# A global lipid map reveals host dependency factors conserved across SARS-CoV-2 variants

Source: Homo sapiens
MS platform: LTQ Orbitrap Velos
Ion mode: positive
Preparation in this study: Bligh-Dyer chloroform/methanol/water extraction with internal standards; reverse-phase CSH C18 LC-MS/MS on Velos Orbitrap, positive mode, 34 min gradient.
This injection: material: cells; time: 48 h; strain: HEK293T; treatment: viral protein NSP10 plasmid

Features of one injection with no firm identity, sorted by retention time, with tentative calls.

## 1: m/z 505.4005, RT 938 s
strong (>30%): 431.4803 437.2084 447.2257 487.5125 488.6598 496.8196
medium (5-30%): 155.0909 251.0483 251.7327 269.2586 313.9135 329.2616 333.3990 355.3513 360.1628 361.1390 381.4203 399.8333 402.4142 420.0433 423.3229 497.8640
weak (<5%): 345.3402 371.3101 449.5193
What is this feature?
Ion formula probably C30H53N2O4+. A better scan would help confirm this. Much of the strong signal is not assigned to this ion.

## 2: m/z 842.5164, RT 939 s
strong (>30%): 266.0040 [C5H10NNaO8P+]
medium (5-30%): 120.9661 168.0269 [C5H7NNaO4+] 577.5197 [C37H69O4+] 599.5024
What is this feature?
Ion formula probably C42H78NNaO12P+. Estimated probability 0.57.

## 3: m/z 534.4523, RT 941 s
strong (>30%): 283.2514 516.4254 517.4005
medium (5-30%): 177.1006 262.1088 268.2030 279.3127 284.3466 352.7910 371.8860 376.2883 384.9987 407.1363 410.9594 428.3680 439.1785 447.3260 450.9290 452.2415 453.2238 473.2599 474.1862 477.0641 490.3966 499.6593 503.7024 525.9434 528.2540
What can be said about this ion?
Ion formula probably C33H60NO4+. Much of the strong signal is not assigned to this ion.

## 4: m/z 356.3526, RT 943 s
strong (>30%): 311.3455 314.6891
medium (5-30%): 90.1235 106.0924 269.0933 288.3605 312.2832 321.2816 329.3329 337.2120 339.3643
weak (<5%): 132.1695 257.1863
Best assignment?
The ion is C22H46NO2+. Much of the strong signal is not assigned to this ion.

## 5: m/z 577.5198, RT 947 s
strong (>30%): 95.0856 [C7H11+] 97.1011 [C7H13+] 577.5193 [C37H69O4+ (precursor)]
medium (5-30%): 93.0706 [C7H9+] 107.0859 [C8H11+] 109.1012 [C8H13+] 111.1170 [C8H15+] 121.1015 [C9H13+] 123.1170 [C9H15+] 135.1173 [C10H15+] 137.1335 [C10H17+] 149.1334 [C11H17+] 163.1491 [C12H19+] 219.2124 237.2209 [C16H29O+] 239.2381 [C16H31O+] 265.2542 267.2691 [C18H35O+]
weak (<5%): 96.0175 151.1333 154.8062 165.1653 278.1864 290.8651 333.7808 403.0446 496.6651 528.1755
What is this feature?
C37H69O4+; most likely C37H70O5 as [M+H-H2O]+. No structure assigned. Likely class: Glycerolipids. Estimated probability 0.91.

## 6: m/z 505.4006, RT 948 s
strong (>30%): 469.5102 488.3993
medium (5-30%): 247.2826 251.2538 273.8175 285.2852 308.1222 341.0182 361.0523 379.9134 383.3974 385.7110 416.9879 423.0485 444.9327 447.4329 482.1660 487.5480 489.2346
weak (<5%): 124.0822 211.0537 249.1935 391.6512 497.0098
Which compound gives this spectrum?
Ion formula probably C30H53N2O4+. Much of the strong signal is not assigned to this ion.

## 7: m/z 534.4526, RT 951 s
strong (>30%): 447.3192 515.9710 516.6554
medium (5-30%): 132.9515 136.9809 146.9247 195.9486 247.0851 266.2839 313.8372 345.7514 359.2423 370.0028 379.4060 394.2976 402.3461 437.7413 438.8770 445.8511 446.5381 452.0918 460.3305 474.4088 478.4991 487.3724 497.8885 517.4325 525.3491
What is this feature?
Ion formula probably C33H60NO4+. Much of the strong signal is not assigned to this ion.

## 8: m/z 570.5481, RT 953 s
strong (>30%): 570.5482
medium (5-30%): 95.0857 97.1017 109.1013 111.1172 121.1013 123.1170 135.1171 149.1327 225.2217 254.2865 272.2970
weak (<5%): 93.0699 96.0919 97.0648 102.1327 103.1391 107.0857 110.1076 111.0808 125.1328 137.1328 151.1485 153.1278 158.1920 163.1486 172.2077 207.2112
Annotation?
Fragments with one fitting formula: 163.1486 C12H19+, 153.1278 C10H17O+, 151.1485 C11H19+, 149.1327 C11H17+, 137.1328 C10H17+, 135.1171 C10H15+, 125.1328 C9H17+, 123.1170 C9H15+, 121.1013 C9H13+, 111.1172 C8H15+, 109.1013 C8H13+, 107.0857 C8H11+, 97.1017 C7H13+, 95.0857 C7H11+, 93.0699 C7H9+.

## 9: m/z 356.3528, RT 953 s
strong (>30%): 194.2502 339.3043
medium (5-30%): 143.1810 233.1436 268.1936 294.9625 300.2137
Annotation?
Ion formula probably C22H46NO2+. Much of the strong signal is not assigned to this ion.

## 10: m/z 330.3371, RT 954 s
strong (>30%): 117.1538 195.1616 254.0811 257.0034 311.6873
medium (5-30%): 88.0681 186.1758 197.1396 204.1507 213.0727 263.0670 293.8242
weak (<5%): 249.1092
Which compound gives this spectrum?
Ion formula probably C20H44NO2+. Much of the strong signal is not assigned to this ion.

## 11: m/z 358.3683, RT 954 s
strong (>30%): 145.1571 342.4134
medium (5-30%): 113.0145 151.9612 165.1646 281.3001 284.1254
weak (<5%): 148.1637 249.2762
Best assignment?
Ion formula probably C22H48NO2+. Much of the strong signal is not assigned to this ion.

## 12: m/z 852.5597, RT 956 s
strong (>30%): 283.1786 [C15H25NO4+•]
medium (5-30%): 570.5994 [C40H76N+] 592.5606
weak (<5%): 610.5325
Annotation?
Ion formula probably C43H83NO13P+. A better scan would help confirm this. Estimated probability 0.76.

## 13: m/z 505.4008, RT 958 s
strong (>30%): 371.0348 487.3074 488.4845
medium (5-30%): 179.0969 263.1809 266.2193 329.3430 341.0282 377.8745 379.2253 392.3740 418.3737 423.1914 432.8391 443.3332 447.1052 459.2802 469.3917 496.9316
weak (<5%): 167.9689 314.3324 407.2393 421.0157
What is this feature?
Ion formula probably C30H53N2O4+. A better scan would help confirm this. Much of the strong signal is not assigned to this ion.

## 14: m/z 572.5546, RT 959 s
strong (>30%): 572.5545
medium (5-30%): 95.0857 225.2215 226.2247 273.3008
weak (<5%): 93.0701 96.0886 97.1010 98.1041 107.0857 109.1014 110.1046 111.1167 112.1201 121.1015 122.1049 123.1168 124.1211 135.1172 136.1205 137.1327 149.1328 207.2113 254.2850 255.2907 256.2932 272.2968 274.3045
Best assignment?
Fragments with one fitting formula: 149.1328 C11H17+, 137.1327 C10H17+, 135.1172 C10H15+, 123.1168 C9H15+, 121.1015 C9H13+, 111.1167 C8H15+, 109.1014 C8H13+, 107.0857 C8H11+, 97.1010 C7H13+, 95.0857 C7H11+, 93.0701 C7H9+.

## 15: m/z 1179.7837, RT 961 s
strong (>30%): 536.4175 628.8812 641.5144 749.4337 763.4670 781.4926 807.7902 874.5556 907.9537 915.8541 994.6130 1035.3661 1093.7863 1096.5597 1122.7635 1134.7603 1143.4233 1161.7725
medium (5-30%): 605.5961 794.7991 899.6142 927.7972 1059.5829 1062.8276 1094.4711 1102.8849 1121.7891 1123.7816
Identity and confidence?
Neutral losses: H2O to 1161.7725, CH3NO to 1134.7603, C3H2O3 to 1093.7863.

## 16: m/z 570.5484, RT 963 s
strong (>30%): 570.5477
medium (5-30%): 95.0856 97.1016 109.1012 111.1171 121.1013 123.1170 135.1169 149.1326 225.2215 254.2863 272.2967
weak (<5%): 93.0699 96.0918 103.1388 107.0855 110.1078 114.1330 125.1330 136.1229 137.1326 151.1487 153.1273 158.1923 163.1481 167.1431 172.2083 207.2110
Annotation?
Fragments with one fitting formula: 163.1481 C12H19+, 153.1273 C10H17O+, 151.1487 C11H19+, 149.1326 C11H17+, 137.1326 C10H17+, 135.1169 C10H15+, 125.1330 C9H17+, 123.1170 C9H15+, 121.1013 C9H13+, 111.1171 C8H15+, 109.1012 C8H13+, 107.0855 C8H11+, 97.1016 C7H13+, 95.0856 C7H11+, 93.0699 C7H9+.

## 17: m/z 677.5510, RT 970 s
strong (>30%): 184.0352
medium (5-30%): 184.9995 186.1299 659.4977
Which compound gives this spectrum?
Ion formula probably C45H73O4+. A better scan would help confirm this. Much of the strong signal is not assigned to this ion.

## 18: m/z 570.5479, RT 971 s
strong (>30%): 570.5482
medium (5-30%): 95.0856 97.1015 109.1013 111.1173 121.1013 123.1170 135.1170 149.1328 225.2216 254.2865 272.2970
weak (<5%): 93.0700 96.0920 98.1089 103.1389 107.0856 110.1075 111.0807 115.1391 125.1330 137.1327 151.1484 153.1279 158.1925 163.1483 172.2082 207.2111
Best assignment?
Fragments with one fitting formula: 163.1483 C12H19+, 153.1279 C10H17O+, 151.1484 C11H19+, 149.1328 C11H17+, 137.1327 C10H17+, 135.1170 C10H15+, 125.1330 C9H17+, 123.1170 C9H15+, 121.1013 C9H13+, 111.1173 C8H15+, 109.1013 C8H13+, 107.0856 C8H11+, 97.1015 C7H13+, 95.0856 C7H11+, 93.0700 C7H9+.

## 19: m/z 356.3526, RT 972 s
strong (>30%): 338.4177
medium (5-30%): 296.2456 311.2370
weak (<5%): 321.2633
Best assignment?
The ion is C22H46NO2+. Much of the strong signal is not assigned to this ion.
